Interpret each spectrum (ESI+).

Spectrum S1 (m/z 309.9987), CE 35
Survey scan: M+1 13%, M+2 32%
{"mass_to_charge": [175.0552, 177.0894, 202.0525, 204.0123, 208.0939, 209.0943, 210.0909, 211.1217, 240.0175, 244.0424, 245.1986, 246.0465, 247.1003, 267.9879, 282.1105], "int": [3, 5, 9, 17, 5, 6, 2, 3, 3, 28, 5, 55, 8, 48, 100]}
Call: Likely inorganic or metal-containing ion. A better scan would help confirm this. Elutes at 3408 s.

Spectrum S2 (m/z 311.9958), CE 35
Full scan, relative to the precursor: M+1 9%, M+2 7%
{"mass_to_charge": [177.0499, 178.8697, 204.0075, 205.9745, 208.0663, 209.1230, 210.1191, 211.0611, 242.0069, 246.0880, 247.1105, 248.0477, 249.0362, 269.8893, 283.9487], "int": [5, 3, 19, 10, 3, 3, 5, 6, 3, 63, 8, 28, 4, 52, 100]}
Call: Likely inorganic or metal-containing ion. A better scan would help confirm this. Elutes at 3409 s.

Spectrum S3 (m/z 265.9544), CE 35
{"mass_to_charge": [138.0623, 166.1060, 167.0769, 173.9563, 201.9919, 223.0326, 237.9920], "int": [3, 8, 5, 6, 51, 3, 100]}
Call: Likely inorganic or metal-containing ion. A better scan would help confirm this. Elutes at 3409 s.

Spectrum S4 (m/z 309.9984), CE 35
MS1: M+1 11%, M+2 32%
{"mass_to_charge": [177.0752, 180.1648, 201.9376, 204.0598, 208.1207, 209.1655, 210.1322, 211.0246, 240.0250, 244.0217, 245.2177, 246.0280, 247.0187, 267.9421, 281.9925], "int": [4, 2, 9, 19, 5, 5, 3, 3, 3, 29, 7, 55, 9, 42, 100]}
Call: Likely inorganic or metal-containing ion. A better scan would help confirm this. Elutes at 3410 s.

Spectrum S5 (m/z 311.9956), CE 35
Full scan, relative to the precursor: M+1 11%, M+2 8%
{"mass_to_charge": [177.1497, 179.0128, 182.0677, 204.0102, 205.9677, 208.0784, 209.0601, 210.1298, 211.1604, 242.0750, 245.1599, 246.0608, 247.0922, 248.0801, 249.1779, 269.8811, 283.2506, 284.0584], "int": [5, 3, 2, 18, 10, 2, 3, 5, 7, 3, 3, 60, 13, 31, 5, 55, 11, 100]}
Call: Likely inorganic or metal-containing ion. A better scan would help confirm this. Elutes at 3410 s.

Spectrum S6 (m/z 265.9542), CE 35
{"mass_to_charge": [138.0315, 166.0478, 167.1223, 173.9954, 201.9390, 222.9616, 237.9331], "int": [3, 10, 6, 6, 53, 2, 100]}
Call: Likely inorganic or metal-containing ion. Elutes at 3410 s.

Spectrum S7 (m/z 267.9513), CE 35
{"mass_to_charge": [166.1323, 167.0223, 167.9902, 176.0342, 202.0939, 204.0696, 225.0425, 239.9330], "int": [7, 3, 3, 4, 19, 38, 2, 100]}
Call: Likely inorganic or metal-containing ion. A better scan would help confirm this. Elutes at 3410 s.

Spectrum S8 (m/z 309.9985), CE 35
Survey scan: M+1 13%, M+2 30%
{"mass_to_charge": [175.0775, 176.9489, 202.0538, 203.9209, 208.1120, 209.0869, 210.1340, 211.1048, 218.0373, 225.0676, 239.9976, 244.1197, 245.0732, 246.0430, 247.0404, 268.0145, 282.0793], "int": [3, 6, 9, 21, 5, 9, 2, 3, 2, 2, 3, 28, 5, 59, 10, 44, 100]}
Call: Likely inorganic or metal-containing ion. A better scan would help confirm this. Elutes at 3411 s.

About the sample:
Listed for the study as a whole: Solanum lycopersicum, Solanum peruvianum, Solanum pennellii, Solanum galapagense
MS platform: LTQ-FT (Thermo Fisher Scientific)
Sample metadata: organism: Solanum pimpinellifolium; tissue: fruit; cultivar: LA1589
Data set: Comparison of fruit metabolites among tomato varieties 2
